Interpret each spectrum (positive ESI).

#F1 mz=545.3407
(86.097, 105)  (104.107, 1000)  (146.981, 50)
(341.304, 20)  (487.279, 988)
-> Small ions: 104.107 C5H14NO+, 86.097 C5H12N+. Commonly read as 104.107 (choline), though other structures fit.

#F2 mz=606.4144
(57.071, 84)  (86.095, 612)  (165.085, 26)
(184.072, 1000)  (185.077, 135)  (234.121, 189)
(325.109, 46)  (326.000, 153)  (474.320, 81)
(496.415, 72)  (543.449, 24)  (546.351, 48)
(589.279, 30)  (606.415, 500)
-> Ion formula probably C31H61NO8P+. Confidence 0.75.
Peaks:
- 57.071 C4H9+
- 86.095 C5H12N+
- 184.072 C5H15NO4P+
- 546.351 C28H53NO7P+ loss of C3H8O
- 606.415 C31H61NO8P+ (precursor)

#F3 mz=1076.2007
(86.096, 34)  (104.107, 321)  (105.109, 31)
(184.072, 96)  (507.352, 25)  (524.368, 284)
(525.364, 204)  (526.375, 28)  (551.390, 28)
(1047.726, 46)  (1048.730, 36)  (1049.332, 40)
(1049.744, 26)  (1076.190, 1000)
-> Small ions: 104.107 C5H14NO+, 86.096 C5H12N+. Commonly read as 104.107 (choline), though other structures fit.

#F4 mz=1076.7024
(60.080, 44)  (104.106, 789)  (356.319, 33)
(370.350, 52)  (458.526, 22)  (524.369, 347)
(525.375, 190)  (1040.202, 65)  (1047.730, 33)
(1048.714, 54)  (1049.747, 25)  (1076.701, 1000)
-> Small ions: 104.106 C5H14NO+, 60.080 C3H10N+. Commonly read as 104.106 (choline), though other structures fit.

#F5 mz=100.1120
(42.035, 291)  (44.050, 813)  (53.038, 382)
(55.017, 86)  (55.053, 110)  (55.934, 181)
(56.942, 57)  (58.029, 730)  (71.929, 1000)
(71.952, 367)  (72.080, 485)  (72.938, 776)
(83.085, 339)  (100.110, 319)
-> Ion C6H14N+, likely [M+H]+ of C6H13N; structure open. Some main peaks are unassigned, so the spectrum may be mixed.

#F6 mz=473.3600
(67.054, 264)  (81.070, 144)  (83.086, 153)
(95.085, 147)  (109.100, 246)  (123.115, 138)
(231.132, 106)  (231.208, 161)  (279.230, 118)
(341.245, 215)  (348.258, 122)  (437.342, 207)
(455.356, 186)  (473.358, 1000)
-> Small ions: 83.086 C6H11+, 81.070 C6H9+, 67.054 C5H7+.

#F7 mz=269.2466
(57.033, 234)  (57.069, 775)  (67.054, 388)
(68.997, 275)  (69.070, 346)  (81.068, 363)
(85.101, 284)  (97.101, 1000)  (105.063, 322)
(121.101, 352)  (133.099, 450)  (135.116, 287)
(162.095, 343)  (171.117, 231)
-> Tentatively the lipid FA 17:1 (C17H32O2, [M+H]+). Confidence 0.65.
Peaks:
- 57.033 C3H5O+
- 57.069 C4H9+
- 67.054 C5H7+
- 69.070 C5H9+
- 85.101 C6H13+ loss of C11H20O2
- 97.101 C7H13+ loss of C10H20O2
- 121.101 C9H13+ loss of C8H20O2
- 135.116 C10H15+ loss of C7H18O2

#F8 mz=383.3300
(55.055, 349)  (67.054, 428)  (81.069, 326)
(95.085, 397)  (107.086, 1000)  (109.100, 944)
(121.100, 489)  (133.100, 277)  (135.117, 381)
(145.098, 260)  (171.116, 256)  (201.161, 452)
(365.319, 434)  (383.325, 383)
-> Ion C27H43O+, likely [M+H]+ of C27H42O; structure open. Confidence 0.83.
Peaks:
- 55.055 C4H7+
- 67.054 C5H7+
- 81.069 C6H9+
- 95.085 C7H11+
- 107.086 C8H11+
- 109.100 C8H13+
- 121.100 C9H13+
- 133.100 C10H13+
- 135.117 C10H15+
- 171.116 C13H15+
- 365.319 C27H41+ loss of H2O

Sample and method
Organism or sample type: Homo sapiens
Acquired on: 6545 Q-TOF LC/MS
Project: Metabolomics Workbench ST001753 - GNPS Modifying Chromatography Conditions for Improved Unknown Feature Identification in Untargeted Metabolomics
Tags: GNPS
